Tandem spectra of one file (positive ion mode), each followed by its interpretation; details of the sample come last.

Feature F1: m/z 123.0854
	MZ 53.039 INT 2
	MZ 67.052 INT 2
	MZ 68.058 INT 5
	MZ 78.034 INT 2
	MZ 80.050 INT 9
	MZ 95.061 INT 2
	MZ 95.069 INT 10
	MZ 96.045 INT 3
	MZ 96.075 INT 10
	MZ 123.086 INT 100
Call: Losses from the precursor: HCN to 96.075. Eluted at 1562 s. Collision energy 53.

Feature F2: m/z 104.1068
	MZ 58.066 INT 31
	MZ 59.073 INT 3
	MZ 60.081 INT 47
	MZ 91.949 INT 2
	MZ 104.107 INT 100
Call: Tentatively Choline, C[N+](C)(C)CCO or a related isomer (C5H14NO, [M]+). Likely class: Organonitrogen compounds. Eluted at 1563 s. Collision energy 53.
Peak assignments: 58.066 C3H8N+ loss of C2H6O | 60.081 C3H10N+ loss of C2H4O | 104.107 C5H14NO+ precursor
Ranked candidates for C5H14NO [M]+: Choline, C[N+](C)(C)CCO (0.46) | something else (0.54)

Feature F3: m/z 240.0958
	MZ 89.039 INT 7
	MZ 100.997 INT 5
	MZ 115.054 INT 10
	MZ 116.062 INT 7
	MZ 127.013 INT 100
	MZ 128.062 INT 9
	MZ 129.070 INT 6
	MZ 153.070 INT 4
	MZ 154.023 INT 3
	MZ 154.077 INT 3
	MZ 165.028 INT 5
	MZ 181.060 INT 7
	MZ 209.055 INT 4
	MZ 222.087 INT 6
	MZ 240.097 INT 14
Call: The ion is C13H17ClNO+. The selected precursor is its M+2 isotope peak. Eluted at 1563 s. Collision energy 53.

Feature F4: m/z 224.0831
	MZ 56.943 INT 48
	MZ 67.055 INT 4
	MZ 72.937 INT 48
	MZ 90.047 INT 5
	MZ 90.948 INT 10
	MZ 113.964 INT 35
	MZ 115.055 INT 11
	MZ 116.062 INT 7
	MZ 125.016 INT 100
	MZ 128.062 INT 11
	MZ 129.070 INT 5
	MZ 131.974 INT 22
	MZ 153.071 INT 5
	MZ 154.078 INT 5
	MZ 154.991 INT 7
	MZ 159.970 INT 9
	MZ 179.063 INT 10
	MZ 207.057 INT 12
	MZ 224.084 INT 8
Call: The ion is C12H15ClNO+. Some main peaks are unassigned, so the spectrum may be mixed. Eluted at 1563 s. Collision energy 53.

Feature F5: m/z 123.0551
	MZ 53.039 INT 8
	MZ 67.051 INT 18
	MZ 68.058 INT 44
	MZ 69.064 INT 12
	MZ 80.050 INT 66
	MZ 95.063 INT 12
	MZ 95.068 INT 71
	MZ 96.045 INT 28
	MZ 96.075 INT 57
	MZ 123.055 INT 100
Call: The ion is C6H7N2O+. The spectrum may be mixed. Eluted at 1563 s. Collision energy 53.

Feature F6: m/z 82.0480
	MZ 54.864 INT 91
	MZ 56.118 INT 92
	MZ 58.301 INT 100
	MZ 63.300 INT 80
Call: Tentative composition C4H5N2+. The selected precursor is its M+1 isotope peak. Eluted at 1563 s. Collision energy 53.

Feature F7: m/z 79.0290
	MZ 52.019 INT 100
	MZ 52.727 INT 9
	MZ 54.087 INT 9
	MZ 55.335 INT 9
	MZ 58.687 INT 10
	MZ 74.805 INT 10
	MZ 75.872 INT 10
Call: The ion is C4H3N2+. This scan alone may not settle the call. Eluted at 1563 s. Collision energy 53.
Peak assignments: 52.019 C3H2N+ loss of HCN
Ranked candidates for C4H2N2 [M+H]+: fumaronitrile, N#CC=CC#N (0.13) | something else (0.87)

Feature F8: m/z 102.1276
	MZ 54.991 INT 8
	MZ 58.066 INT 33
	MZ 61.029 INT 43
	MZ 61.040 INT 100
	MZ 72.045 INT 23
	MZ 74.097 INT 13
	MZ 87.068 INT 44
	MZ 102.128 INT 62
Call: C6H16N+; most likely C6H15N as [M+H]+. No structure assigned. Some main peaks are unassigned, so the spectrum may be mixed. The spectrum may be mixed. Eluted at 1563 s. Collision energy 53.

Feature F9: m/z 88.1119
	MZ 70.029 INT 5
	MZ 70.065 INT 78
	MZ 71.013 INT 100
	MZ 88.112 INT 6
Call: Tentative composition C5H14N+. The spectrum may be mixed. Eluted at 1563 s. Collision energy 53.

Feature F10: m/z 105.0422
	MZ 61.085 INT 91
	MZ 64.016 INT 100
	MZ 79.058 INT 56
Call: The ion is C4H6N2Na+. Another ion of the same compound would help confirm this. Eluted at 1566 s. Collision energy 53.

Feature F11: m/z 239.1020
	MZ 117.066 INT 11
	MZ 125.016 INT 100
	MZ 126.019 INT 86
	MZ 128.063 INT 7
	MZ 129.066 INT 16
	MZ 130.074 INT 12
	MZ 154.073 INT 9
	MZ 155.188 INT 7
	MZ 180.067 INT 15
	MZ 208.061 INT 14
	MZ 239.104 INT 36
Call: The ion is C13H17ClNO+. The selected precursor is its M+1 isotope peak. Eluted at 1566 s. Collision energy 53.

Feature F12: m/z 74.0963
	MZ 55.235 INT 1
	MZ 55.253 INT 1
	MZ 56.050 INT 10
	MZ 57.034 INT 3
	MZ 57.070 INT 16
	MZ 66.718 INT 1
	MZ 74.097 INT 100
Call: The ion is C4H12N+. Eluted at 1569 s. Collision energy 53.
Peak assignments: 57.070 C4H9+ loss of NH3 | 74.097 C4H12N+ precursor

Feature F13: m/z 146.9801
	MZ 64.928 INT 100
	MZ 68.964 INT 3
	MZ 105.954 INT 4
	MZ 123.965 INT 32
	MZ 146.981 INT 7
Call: Likely inorganic or metal-containing ion. Eluted at 1569 s. Collision energy 53.

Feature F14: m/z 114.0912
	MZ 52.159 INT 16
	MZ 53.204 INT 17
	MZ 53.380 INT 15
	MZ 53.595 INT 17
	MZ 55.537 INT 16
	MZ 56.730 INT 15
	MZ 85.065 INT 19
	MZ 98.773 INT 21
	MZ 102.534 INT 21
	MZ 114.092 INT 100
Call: Tentative composition C6H12NO+. This scan alone may not settle the call. The spectrum may be mixed. Eluted at 1570 s. Collision energy 53.

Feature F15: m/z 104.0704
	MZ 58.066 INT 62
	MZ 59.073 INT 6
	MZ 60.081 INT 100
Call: C4H10NO2+; most likely C4H9NO2 as [M+H]+. No structure assigned. The spectrum may be mixed. Eluted at 1570 s. Collision energy 53.
Peak assignments: 58.066 C3H8N+ loss of CH2O2 | 60.081 C3H10N+ loss of CO2

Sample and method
Species: Rattus norvegicus
Instrument: Thermo Q Exactive Orbitrap
Time: 3 weeks treatment
Health: control (group housed)
Material: serum
Treatment: vehicle (saline)
Sample: group: Control; chromatography: HILIC; SeQuant ZIC-HILIC (150 x 2.1mm,5um)
Dataset: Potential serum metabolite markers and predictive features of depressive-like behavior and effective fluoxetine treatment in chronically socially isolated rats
